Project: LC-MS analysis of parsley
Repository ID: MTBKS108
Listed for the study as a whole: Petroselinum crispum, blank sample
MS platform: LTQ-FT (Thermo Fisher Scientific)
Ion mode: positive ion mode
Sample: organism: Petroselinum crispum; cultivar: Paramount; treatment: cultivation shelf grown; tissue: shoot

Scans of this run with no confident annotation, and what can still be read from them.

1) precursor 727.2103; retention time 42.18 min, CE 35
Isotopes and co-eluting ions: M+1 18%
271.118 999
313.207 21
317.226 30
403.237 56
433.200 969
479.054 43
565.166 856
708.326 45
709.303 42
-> Ranked ion formulas (unconfirmed): C36H36N2NaO13+ (score 0.23, explains 77%).

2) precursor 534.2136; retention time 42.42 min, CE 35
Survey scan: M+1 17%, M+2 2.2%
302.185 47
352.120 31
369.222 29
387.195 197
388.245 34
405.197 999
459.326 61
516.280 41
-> Ranked ion formulas (unconfirmed): C25H37NNaO8S+ (score 0.41, explains 84%).

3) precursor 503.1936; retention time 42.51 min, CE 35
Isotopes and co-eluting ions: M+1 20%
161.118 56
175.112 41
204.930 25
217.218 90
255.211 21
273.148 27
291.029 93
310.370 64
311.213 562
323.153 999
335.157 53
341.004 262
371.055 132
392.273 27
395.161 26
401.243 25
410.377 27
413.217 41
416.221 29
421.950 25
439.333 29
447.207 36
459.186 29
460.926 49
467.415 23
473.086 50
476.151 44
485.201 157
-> Ranked ion formulas (unconfirmed): C25H32N2O7P+ (score 0.21, explains 51%).

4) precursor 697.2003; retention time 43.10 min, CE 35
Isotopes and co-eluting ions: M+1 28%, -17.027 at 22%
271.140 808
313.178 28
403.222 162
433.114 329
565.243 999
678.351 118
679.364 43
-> Tentative composition C31H37O18+. A better scan would help confirm this. Some main peaks are unassigned, so the spectrum may be mixed.

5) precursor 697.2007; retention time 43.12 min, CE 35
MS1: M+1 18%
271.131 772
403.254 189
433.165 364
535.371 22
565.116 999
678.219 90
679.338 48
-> Tentative composition C31H37O18+. A better scan would help confirm this.

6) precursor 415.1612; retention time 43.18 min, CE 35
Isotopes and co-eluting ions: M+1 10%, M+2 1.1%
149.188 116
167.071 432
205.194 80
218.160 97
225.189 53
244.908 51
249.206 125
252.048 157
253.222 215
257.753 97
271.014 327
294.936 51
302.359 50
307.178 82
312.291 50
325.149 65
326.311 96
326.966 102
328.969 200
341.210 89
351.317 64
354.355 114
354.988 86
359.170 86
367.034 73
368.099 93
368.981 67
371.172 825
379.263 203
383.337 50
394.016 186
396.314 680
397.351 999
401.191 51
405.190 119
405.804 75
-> Neutral losses: CO2 to 371.172.

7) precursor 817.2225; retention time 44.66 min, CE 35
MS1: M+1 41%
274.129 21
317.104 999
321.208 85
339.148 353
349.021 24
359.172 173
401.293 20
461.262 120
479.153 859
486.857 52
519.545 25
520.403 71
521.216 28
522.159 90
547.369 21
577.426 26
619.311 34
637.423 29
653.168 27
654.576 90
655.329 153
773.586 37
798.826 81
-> Tentative composition C38H41O20+. A better scan would help confirm this.

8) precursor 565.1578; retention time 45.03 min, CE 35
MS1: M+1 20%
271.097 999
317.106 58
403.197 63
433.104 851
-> Tentative composition C26H29O14+. A better scan would help confirm this.
Peak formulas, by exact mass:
- 271.097: C16H15O4+

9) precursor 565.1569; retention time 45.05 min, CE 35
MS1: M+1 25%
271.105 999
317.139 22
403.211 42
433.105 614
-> Tentative composition C26H29O14+. A better scan would help confirm this.

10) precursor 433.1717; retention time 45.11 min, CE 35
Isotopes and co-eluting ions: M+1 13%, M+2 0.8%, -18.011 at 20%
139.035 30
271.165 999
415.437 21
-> Ranked ion formulas (unconfirmed): C20H25N4O7+ (score 0.33, explains 76%).

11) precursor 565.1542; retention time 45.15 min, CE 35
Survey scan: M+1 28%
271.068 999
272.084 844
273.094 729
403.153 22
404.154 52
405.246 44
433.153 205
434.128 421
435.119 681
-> Tentative composition C26H29O14+. A better scan would help confirm this.

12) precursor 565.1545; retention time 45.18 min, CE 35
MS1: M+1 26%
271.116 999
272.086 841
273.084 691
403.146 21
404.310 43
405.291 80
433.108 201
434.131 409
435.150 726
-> Tentative composition C26H29O14+. A better scan would help confirm this.

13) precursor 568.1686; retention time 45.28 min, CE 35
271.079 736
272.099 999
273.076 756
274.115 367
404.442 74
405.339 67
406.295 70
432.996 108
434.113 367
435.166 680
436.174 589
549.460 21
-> Ranked ion formulas (unconfirmed): C29H27N3NaO8+ (score 0.29, explains 79%).

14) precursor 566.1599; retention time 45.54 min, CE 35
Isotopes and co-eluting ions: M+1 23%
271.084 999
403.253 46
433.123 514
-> Tentative composition C26H29O14+. The selected precursor is its M+1 isotope peak.

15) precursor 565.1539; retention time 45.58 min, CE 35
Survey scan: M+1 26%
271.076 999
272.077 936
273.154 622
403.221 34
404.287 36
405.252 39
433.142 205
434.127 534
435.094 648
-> Ion formula C26H29O14+; adduct and structure open. A better scan would help confirm this. Some main peaks are unassigned, so the spectrum may be mixed.

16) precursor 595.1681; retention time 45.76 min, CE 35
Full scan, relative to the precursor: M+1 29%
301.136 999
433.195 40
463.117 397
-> Ion formula C27H31O15+; adduct and structure open. A better scan would help confirm this. Some main peaks are unassigned, so the spectrum may be mixed.
